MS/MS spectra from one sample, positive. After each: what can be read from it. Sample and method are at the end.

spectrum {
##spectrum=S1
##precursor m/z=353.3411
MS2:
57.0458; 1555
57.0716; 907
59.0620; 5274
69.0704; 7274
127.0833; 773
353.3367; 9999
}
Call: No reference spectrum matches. Formula: undetermined. Low-mass fragments fit 69.0704 C5H9+, 57.0458 C2H5N2+. It comes off at 5.2 min.

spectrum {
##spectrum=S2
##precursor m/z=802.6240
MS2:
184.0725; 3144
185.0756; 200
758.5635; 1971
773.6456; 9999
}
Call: Ion formula probably C45H89NO8P+. This scan alone may not settle the call. Some main peaks are unassigned, so the spectrum may be mixed. It comes off at 7.9 min.

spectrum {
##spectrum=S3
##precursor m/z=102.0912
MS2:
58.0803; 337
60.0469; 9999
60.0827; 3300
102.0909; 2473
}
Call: Ion formula probably C5H12NO+. Some main peaks are unassigned, so the spectrum may be mixed. It comes off at 5.6 min.

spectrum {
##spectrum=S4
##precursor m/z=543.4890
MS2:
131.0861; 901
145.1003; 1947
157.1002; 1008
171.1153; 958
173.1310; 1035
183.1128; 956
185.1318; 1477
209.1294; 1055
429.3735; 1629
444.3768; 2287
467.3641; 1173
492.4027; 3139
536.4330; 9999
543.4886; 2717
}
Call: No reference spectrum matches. Formula: undetermined. Low-mass fragments fit 131.0861 C10H11+. It comes off at 9.7 min.

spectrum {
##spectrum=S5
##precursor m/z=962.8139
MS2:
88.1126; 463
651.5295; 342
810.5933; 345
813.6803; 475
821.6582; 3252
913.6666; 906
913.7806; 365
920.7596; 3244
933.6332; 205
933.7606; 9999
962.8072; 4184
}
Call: Ion formula probably C62H108NO6+. This scan alone may not settle the call. Some main peaks are unassigned, so the spectrum may be mixed. It comes off at 9.7 min.

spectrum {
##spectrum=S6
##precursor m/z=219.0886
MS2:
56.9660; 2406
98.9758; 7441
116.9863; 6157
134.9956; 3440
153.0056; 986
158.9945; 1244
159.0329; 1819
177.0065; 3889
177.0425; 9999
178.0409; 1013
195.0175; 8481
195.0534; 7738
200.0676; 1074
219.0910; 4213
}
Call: Likely metal adduct ion. Confidence 0.55. It comes off at 18.0 min.

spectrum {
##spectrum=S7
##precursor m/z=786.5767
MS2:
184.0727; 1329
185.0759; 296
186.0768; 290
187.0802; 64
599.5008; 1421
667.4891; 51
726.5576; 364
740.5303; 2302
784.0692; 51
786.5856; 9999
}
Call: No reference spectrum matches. Formula: undetermined. Losses from the precursor: C2H6O to 740.5303, C2H4O2 to 726.5576. It comes off at 6.1 min.

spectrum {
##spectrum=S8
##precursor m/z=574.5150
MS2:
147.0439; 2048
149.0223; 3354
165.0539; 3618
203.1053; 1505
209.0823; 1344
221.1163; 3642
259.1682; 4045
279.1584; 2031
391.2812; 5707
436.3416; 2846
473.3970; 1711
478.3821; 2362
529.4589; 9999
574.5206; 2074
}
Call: Fragment formulas: 529.4589 C35H61O3+, 259.1682 C17H23O2+, 221.1163 C13H17O3+. Ion C37H68NO3+, likely [M+NH4]+ of C37H64O3; structure open. Confidence 0.75. It comes off at 8.4 min.
Chance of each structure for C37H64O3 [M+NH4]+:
CCCCCCCCCCCCCCCCCCCCOC(=O)C=Cc1cc(C(C)(C)C)c(O)c(C(C)(C)C)c1 (in silico), p=0.20
something else, p=0.80

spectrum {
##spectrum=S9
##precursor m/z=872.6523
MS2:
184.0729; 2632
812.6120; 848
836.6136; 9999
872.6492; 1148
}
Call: Ion formula probably C52H91NO7P+. Confidence 0.53. It comes off at 7.4 min.

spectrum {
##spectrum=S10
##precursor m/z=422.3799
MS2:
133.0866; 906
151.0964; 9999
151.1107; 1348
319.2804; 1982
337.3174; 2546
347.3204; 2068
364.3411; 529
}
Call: Ion C23H52NO5+, likely [M+NH4]+ of C23H48O5; structure open. This scan alone may not settle the call. Confidence 0.83. It comes off at 2.8 min.

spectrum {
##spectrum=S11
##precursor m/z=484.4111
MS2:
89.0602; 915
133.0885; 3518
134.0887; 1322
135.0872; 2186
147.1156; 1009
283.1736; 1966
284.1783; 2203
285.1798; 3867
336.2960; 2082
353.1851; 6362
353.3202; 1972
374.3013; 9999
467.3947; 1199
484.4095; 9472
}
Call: Ion formula probably C25H56NO7+. The selected precursor is its M+2 isotope peak. It comes off at 2.0 min.

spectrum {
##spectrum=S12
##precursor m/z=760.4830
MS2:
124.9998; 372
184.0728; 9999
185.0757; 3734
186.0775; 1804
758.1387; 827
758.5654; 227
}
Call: Ion formula probably C41H72NNaO8P+. This scan alone may not settle the call. Confidence 0.73. It comes off at 6.4 min.

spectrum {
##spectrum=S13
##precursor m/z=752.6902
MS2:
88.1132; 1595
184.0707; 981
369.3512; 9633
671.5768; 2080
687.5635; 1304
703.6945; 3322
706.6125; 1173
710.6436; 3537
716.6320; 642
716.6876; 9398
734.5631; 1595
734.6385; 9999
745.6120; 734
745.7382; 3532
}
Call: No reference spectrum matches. Formula: undetermined. Losses from the precursor: C3H6 to 710.6436. Low-mass fragments fit 88.1132 C5H14N+. It comes off at 9.3 min.

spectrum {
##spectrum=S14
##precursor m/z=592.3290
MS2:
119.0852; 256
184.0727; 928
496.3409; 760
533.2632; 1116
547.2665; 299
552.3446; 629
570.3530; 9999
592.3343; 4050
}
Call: Ion formula probably C30H52NNaO7P+. Some main peaks are unassigned, so the spectrum may be mixed. It comes off at 1.5 min.

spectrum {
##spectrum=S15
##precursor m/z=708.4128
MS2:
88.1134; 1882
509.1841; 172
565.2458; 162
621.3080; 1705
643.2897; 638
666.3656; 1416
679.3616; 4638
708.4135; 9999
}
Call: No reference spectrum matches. Formula: undetermined. Losses from the precursor: C3H6 to 666.3656. Low-mass fragments fit 88.1134 C5H14N+. It comes off at 4.6 min.

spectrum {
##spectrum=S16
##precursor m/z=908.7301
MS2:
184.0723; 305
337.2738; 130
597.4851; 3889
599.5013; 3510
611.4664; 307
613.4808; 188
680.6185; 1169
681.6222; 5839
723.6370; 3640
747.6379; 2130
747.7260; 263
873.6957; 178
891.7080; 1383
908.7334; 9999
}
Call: Composition C57H98NO7+; not identified further. Likely class: Glycerolipids. This scan alone may not settle the call. Confidence 0.94. It comes off at 9.4 min.

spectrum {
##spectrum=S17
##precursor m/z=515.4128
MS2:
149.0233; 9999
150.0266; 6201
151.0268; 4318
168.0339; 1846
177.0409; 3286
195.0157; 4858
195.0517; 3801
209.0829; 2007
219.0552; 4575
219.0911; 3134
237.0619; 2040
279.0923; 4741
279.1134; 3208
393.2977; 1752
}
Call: Ion formula probably C33H55O4+. This scan alone may not settle the call. Some main peaks are unassigned, so the spectrum may be mixed. It comes off at 9.6 min.

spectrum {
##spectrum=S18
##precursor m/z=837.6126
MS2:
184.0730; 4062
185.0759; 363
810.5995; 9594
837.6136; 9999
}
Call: Main product ions: 810.5995 C46H85NO8P+, 184.0730 C5H15NO4P+. Ion C47H86N2O8P+, likely [M+NH4]+ of C47H82NO8P; structure open. Likely class: Glycerophospholipids. Confidence 0.81. It comes off at 6.9 min.

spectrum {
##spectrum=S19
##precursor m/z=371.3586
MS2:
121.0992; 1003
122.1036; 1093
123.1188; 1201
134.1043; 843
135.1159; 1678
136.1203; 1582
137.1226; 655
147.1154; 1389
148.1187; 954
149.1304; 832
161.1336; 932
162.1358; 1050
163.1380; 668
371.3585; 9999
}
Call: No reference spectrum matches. Formula: undetermined. It comes off at 11.1 min.

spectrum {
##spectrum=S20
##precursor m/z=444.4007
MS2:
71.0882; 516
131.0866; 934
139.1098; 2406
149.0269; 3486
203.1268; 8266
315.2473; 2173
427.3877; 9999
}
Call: Ion formula probably C26H54NO4+. This scan alone may not settle the call. Some main peaks are unassigned, so the spectrum may be mixed. It comes off at 5.6 min.

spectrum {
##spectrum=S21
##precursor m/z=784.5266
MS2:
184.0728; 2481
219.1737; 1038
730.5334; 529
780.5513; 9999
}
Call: Ion formula probably C48H70N3O6+. This ion alone may not settle the call. Some main peaks are unassigned, so the spectrum may be mixed. It comes off at 5.7 min.

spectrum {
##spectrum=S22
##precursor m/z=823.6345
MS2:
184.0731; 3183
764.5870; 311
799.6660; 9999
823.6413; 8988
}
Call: Ion formula probably C48H89NO7P+. The selected precursor is its M+1 isotope peak. It comes off at 7.9 min.

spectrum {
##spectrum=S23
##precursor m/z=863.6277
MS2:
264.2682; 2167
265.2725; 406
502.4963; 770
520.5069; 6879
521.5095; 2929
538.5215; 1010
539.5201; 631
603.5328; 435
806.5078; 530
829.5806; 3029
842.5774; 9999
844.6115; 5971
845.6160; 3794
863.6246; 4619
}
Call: Composition C46H88NO13+; not identified further. Likely class: Sphingolipids. The selected precursor is its M+1 isotope peak. Confidence 0.97. It comes off at 5.8 min.

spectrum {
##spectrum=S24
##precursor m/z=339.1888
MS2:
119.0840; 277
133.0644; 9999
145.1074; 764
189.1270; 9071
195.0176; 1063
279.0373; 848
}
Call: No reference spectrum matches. Tentative formulas, best first: C17H27N2O5+ 0.09. It comes off at 1.6 min.

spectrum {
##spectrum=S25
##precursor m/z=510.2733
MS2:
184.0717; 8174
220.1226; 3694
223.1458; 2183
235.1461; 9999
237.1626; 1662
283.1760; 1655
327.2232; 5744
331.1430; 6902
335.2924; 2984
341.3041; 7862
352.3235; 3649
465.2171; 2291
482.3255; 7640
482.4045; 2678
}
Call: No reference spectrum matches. Tentative formulas, best first: C23H46NO7P2+ 0.11. Losses from the precursor: C2H7N to 465.2171. It comes off at 2.4 min.

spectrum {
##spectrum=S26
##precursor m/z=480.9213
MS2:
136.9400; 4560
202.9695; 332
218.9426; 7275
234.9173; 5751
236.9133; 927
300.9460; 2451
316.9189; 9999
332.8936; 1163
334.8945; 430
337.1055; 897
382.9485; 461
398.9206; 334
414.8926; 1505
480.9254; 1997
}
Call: Likely inorganic or metal-containing ion. Confidence 0.80. It comes off at 0.5 min.

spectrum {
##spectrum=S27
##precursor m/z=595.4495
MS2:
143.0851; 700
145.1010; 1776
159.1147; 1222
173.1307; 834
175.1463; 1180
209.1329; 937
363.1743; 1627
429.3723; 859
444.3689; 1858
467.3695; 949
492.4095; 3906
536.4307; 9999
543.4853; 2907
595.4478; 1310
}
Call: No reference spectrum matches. Formula: undetermined. Low-mass fragments fit 145.1010 C11H13+. It comes off at 9.7 min.

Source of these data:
Source: Homo sapiens
Sample: material: plasma
Study: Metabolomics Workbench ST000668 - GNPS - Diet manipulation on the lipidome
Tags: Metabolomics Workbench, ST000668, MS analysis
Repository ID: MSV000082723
